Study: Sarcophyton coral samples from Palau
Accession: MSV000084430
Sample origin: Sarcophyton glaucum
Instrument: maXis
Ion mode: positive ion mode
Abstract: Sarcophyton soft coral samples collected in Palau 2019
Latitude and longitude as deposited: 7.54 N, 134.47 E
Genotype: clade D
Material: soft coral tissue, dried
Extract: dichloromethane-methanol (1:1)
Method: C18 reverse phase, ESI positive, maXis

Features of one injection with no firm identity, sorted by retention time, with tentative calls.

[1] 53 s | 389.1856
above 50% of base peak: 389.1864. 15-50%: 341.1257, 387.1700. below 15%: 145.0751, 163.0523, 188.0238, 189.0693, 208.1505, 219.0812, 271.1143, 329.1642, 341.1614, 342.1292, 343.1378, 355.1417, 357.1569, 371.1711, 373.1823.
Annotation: Best ion formula, uncertain: C24H25N2O3+. This scan alone may not settle the call.

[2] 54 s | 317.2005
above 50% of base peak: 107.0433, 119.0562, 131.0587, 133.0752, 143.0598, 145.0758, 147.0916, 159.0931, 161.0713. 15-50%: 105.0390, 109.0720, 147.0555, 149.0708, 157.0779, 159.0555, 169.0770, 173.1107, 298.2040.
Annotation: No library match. No confident formula. By mass alone: 143.0598 C9H7N2+.

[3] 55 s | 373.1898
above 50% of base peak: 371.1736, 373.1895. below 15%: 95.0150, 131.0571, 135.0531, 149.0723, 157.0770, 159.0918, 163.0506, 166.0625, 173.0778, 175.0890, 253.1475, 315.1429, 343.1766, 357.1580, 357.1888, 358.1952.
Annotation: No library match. No confident formula.
